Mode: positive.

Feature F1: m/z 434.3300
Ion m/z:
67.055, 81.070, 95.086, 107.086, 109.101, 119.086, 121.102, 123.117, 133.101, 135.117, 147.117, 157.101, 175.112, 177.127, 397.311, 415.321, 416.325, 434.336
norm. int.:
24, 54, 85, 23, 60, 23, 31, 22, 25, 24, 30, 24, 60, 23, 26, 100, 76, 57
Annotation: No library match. No confident formula. Low-mass fragments fit 157.101 C12H13+, 147.117 C11H15+, 135.117 C10H15+, 133.101 C10H13+, 123.117 C9H15+, 121.102 C9H13+, 119.086 C9H11+, 109.101 C8H13+, 107.086 C8H11+, 95.086 C7H11+, 81.070 C6H9+, 67.055 C5H7+. It comes off at 298 s.

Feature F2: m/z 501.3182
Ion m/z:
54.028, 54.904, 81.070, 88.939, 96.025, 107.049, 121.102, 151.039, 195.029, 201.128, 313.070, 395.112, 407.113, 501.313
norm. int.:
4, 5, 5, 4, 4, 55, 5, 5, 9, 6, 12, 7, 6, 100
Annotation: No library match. No confident formula. Low-mass fragments fit 107.049 C7H7O+, 81.070 C6H9+. It comes off at 315 s.

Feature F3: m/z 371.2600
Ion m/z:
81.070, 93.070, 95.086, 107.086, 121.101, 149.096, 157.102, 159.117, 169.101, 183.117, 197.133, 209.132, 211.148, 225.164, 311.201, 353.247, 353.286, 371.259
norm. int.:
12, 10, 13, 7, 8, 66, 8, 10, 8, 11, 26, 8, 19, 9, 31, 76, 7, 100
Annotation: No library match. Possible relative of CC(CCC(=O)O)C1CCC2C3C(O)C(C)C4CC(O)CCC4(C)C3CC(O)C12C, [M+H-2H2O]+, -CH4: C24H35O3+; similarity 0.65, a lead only. No confident formula. Low-mass fragments fit 169.101 C13H13+, 159.117 C12H15+, 157.102 C12H13+, 149.096 C10H13O+, 121.101 C9H13+, 107.086 C8H11+, 95.086 C7H11+, 93.070 C7H9+, 81.070 C6H9+. It comes off at 325 s.

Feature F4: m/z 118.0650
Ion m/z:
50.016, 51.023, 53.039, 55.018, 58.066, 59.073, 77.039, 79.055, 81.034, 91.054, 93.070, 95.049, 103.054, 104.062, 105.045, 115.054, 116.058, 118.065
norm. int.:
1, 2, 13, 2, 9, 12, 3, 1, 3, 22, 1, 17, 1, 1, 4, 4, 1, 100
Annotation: Tentative composition C8H8N+. It comes off at 308 s.

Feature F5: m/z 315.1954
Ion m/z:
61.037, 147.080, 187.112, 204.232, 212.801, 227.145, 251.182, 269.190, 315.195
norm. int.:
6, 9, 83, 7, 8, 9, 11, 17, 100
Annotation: [M+H]+ of C20H26O3; best candidate, uncertain: CC(C)c1ccc2c(c1)C(=O)CC1C(C)(C(=O)O)CCCC21C. Estimated probability 0.55. It comes off at 393 s.
Candidates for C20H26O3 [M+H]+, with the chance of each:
CC(C)c1ccc2c(c1)C(=O)CC1C(C)(C(=O)O)CCCC21C (55%)
CC(C)c1ccc2c(c1)C(=O)CC1C(C)(OC=O)CCCC21C (9%)
CC(C)c1cc2c(cc1O)C1(C)CCCC3(C)C(=O)OC(C2)C31 (5%)
CC(C)c1ccc2c(c1)C(=O)CC1(C)C(C(=O)O)CCCC21C (4%)
other (27%)
Assigned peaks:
147.080 = C10H11O+ (C10H16O2 lost)
187.112 = C13H15O+ (C7H12O2 lost)
269.190 = C19H25O+ (CH2O2 lost)
315.195 = C20H27O3+ precursor

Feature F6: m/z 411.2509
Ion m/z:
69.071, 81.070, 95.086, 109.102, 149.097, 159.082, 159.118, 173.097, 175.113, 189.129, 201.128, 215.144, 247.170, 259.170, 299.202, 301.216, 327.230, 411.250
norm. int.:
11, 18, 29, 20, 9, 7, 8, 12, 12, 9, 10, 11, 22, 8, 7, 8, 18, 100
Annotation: Tentative composition C24H36NaO4+. Estimated probability 0.77. It comes off at 332 s.
Assigned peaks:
69.071 = C5H9+
81.070 = C6H9+
95.086 = C7H11+
109.102 = C8H13+
149.097 = C10H13O+
159.118 = C12H15+
173.097 = C12H13O+
175.113 = C12H15O+
201.128 = C14H17O+
215.144 = C15H19O+ (C9H17NaO3 lost)
247.170 = C16H23O2+ (C8H13NaO2 lost)
259.170 = C17H23O2+ (C7H13NaO2 lost)
299.202 = C20H27O2+ (C4H9NaO2 lost)
301.216 = C20H29O2+ (C4H7NaO2 lost)
327.230 = C20H32NaO2+ (C4H4O2 lost)
411.250 = C24H36NaO4+ precursor

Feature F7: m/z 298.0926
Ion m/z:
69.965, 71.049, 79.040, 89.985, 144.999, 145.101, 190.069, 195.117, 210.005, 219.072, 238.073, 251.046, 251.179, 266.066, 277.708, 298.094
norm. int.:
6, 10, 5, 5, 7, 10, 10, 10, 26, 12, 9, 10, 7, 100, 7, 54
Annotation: C14H20NO2S2+; most likely C14H19NO2S2 as [M+H]+. No structure assigned. Estimated probability 0.82. It comes off at 383 s.
Assigned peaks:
71.049 = C4H7O+
145.101 = C11H13+ (C3H7NO2S2 lost)
190.069 = C11H12NS+ (C3H8O2S lost)
210.005 = C9H8NOS2+ (C5H12O lost)
219.072 = C12H13NOS+•
238.073 = C12H16NS2+ (C2H4O2 lost)
266.066 = C13H16NOS2+ (CH4O lost)
298.094 = C14H20NO2S2+ precursor

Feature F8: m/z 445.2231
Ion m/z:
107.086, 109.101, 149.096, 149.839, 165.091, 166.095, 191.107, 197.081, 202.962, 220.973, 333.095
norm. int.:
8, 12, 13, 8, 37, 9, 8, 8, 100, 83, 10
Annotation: [M+Na]+ of C20H38O7S, probably Docusate, CCCCC(CC)COC(=O)CC(C(=O)OCC(CC)CCCC)S(=O)(=O)O. Estimated probability 0.85. It comes off at 403 s.
Candidates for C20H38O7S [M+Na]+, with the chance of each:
Docusate, CCCCC(CC)COC(=O)CC(C(=O)OCC(CC)CCCC)S(=O)(=O)O (85%)
other (15%)
Assigned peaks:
107.086 = C8H11+
109.101 = C8H13+
149.096 = C10H13O+
165.091 = C10H13O2+
191.107 = C12H15O2+
197.081 = C10H13O4+
202.962 = C4H4NaO6S+
220.973 = C4H6NaO7S+

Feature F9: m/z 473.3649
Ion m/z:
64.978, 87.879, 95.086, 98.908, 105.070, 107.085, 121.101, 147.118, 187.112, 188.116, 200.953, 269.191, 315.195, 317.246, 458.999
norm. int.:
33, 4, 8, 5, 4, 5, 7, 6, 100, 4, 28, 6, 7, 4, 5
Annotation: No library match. No confident formula. Low-mass fragments fit 147.118 C11H15+, 121.101 C9H13+, 95.086 C7H11+. It comes off at 426 s.

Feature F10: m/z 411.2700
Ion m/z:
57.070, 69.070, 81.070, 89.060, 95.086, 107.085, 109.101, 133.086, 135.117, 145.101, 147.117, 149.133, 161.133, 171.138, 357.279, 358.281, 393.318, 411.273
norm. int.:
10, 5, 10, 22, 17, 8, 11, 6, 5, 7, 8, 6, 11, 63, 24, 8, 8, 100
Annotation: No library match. No confident formula. Low-mass fragments fit 171.138 C10H19O2+, 161.133 C12H17+, 149.133 C11H17+, 147.117 C11H15+, 145.101 C11H13+, 135.117 C10H15+, 133.086 C6H13O3+, 109.101 C8H13+, 107.085 C8H11+, 95.086 C7H11+, 89.060 C4H9O2+, 81.070 C6H9+, 69.070 C5H9+, 57.070 C4H9+. It comes off at 319 s.

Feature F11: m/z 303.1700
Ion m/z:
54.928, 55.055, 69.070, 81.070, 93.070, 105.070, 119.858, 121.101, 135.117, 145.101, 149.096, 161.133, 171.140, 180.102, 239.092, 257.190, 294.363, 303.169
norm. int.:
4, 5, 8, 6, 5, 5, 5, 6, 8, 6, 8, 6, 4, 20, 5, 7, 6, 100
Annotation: C17H23N2O3+; most likely C17H22N2O3 as [M+H]+. No structure assigned. This scan alone may not settle the call. Estimated probability 0.71. It comes off at 323 s.
Assigned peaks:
55.055 = C4H7+
69.070 = C5H9+
81.070 = C6H9+
93.070 = C7H9+
105.070 = C8H9+ (C9H14N2O3 lost)
121.101 = C9H13+ (C8H10N2O3 lost)
135.117 = C10H15+ (C7H8N2O3 lost)
145.101 = C11H13+ (C6H10N2O3 lost)
149.096 = C10H13O+ (C7H10N2O2 lost)
161.133 = C12H17+ (C5H6N2O3 lost)
180.102 = C10H14NO2+ (C7H9NO lost)
303.169 = C17H23N2O3+ precursor

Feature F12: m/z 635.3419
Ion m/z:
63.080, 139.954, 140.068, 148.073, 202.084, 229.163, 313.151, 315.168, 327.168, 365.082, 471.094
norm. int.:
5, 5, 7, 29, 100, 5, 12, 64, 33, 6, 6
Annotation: Tentative composition C33H48N4NaO7+. Estimated probability 0.69. It comes off at 289 s.
Assigned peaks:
140.068 = C5H11NNaO2+
148.073 = C7H11NNaO+
202.084 = C10H13NNaO2+
229.163 = C8H22N4NaO2+
313.151 = C13H21N4O5+
327.168 = C17H24N2NaO3+

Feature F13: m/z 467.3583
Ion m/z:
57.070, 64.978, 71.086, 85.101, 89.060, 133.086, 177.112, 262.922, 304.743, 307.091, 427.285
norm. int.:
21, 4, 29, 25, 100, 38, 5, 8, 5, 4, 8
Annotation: [M+H]+ of C24H50O8; a weak lead is CCCCCCCCCCOCCOCCOCCOCCOCCOCCOCCO or something close to it. Estimated probability 0.56. It comes off at 378 s.
Candidates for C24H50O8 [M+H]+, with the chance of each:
CCCCCCCCCCOCCOCCOCCOCCOCCOCCOCCO (56%)
other (44%)
Assigned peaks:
57.070 = C4H9+
71.086 = C5H11+
85.101 = C6H13+
89.060 = C4H9O2+
133.086 = C6H13O3+
177.112 = C8H17O4+

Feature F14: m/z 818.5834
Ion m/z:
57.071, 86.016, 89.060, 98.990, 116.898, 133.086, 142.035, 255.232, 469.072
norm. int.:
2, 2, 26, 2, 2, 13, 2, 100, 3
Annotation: Likely CCCCCCCCCCCCCC(=O)OCCOCCOCCOCCOCCOCCOCCOCCOCCOCCOCCOCCOCCO or a close isomer (C40H80O15, [M+NH4]+). Estimated probability 0.76. It comes off at 439 s.
Candidates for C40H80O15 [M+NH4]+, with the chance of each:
CCCCCCCCCCCCCC(=O)OCCOCCOCCOCCOCCOCCOCCOCCOCCOCCOCCOCCOCCO (76%)
other (24%)
Assigned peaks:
89.060 = C4H9O2+
133.086 = C6H13O3+
255.232 = C16H31O2+

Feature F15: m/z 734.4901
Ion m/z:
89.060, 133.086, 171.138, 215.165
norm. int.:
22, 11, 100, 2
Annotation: [M+NH4]+ of C34H68O15, probably CCCCCCCC(=O)OCCOCCOCCOCCOCCOCCOCCOCCOCCOCCOCCOCCOCCO. Estimated probability 0.73. It comes off at 319 s.
Candidates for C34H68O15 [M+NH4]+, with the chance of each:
CCCCCCCC(=O)OCCOCCOCCOCCOCCOCCOCCOCCOCCOCCOCCOCCOCCO (73%)
CCCCC(CC)C(=O)OCCOCCOCCOCCOCCOCCOCCOCCOCCOCCOCCOCCOCCO (4%)
other (23%)
Assigned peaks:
89.060 = C4H9O2+
133.086 = C6H13O3+
171.138 = C10H19O2+

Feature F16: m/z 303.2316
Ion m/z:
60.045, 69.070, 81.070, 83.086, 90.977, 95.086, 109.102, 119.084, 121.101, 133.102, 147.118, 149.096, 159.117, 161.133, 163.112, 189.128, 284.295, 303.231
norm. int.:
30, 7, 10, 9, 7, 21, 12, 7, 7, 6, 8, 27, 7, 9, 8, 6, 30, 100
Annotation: Composition C20H31O2+; not identified further. Estimated probability 1.00. It comes off at 362 s.
Assigned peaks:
69.070 = C5H9+
81.070 = C6H9+
83.086 = C6H11+
95.086 = C7H11+
109.102 = C8H13+ (C12H18O2 lost)
121.101 = C9H13+ (C11H18O2 lost)
133.102 = C10H13+ (C10H18O2 lost)
147.118 = C11H15+ (C9H16O2 lost)
149.096 = C10H13O+ (C10H18O lost)
159.117 = C12H15+ (C8H16O2 lost)
161.133 = C12H17+ (C8H14O2 lost)
163.112 = C11H15O+ (C9H16O lost)
189.128 = C13H17O+ (C7H14O lost)
303.231 = C20H31O2+ precursor

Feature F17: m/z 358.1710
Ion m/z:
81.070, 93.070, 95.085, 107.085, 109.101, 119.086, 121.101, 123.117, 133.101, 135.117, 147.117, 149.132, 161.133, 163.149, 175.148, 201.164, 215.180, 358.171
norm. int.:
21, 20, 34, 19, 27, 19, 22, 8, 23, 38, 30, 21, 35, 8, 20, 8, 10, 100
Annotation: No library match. Tentative formulas, best first: C13H28NO10+ 0.84. If C13H28NO10+: peaks explained: 163.149 C12H19+, 161.133 C12H17+, 149.132 C11H17+, 147.117 C11H15+, 135.117 C10H15+, 133.101 C10H13+, 123.117 C9H15+, 121.101 C9H13+, 119.086 C9H11+, 109.101 C8H13+, 107.085 C8H11+, 95.085 C7H11+, 93.070 C7H9+, 81.070 C6H9+. It comes off at 329 s.

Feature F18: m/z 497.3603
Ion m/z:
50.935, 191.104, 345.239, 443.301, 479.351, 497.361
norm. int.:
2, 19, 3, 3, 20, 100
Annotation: Tentative composition C30H50NaO4+. Estimated probability 0.89. It comes off at 452 s.
Assigned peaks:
191.104 = C10H16NaO2+
479.351 = C30H48NaO3+ (H2O lost)
497.361 = C30H50NaO4+ precursor

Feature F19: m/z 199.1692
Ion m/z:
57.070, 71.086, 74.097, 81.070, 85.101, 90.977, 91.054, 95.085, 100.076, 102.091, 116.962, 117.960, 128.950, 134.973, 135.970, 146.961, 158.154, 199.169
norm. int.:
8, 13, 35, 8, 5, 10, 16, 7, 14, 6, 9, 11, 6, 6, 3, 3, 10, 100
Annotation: Composition C12H23O2+; not identified further. This scan alone may not settle the call. It comes off at 358 s.

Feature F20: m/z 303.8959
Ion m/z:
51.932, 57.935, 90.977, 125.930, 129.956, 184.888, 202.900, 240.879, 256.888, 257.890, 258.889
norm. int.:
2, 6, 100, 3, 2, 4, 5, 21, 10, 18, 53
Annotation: Reads as inorganic or metal-containing ion. Estimated probability 0.80. It comes off at 713 s.

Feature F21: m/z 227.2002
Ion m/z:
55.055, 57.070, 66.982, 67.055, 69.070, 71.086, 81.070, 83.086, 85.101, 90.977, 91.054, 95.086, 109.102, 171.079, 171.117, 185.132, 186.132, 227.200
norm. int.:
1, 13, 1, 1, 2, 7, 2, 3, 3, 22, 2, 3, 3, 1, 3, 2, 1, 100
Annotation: Composition C14H27O2+; not identified further. Class: Fatty Acyls. Estimated probability 1.00. It comes off at 405 s.
Assigned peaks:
55.055 = C4H7+ (C10H20O2 lost)
57.070 = C4H9+ (C10H18O2 lost)
67.055 = C5H7+ (C9H20O2 lost)
69.070 = C5H9+ (C9H18O2 lost)
71.086 = C5H11+ (C9H16O2 lost)
81.070 = C6H9+ (C8H18O2 lost)
83.086 = C6H11+ (C8H16O2 lost)
85.101 = C6H13+ (C8H14O2 lost)
91.054 = C7H7+ (C7H20O2 lost)
95.086 = C7H11+ (C7H16O2 lost)
109.102 = C8H13+ (C6H14O2 lost)
227.200 = C14H27O2+ precursor

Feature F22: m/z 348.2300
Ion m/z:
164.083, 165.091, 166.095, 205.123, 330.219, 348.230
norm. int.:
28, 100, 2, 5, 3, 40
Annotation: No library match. Tentative formulas, best first: C17H35NO4P+ 0.50. It comes off at 368 s.

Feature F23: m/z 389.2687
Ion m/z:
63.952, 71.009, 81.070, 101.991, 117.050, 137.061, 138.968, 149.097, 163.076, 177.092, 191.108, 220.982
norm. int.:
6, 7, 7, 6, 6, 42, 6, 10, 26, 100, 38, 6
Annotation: Composition C24H37O4+; not identified further. This scan alone may not settle the call. Estimated probability 0.97. It comes off at 372 s.
Candidates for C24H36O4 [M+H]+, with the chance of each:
CC(=CCCC1(C)CCc2cc(O)cc(C)c2O1)CCCC(C)CCC(=O)O (in silico) (10%)
other (90%)
Assigned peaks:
81.070 = C6H9+
137.061 = C8H9O2+
149.097 = C10H13O+
163.076 = C10H11O2+
177.092 = C11H13O2+

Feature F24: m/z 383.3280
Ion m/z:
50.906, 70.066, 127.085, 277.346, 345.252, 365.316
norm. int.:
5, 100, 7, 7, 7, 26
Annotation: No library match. Tentative formulas, best first: C22H43N2O3+ 0.75. Top candidate: [M+H]+ of C22H42N2O3. If C22H43N2O3+: main product ions: 365.316 C22H41N2O2+, 70.066 C4H8N+. It comes off at 401 s.

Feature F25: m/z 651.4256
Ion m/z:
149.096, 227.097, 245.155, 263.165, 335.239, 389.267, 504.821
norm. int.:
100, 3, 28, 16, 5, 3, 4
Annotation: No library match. Tentative formulas, best first: C35H64NaO7S+ 0.21. Low-mass fragments fit 149.096 C10H13O+. It comes off at 410 s.

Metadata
Organism or sample type: Rattus norvegicus
MS platform: Q Exactive
Preparation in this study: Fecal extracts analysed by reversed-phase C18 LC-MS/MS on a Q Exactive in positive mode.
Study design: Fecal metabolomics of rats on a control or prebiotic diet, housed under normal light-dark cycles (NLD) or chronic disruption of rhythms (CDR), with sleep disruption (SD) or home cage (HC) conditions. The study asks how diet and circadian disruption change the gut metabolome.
Setting: chronic disruption of rhythms
Material: feces
Treatment: prebiotic diet
Project: ONR Primary - Rat - fecal
Tags: ONR, Stool, metabolomics, sleep, GNPS
MassIVE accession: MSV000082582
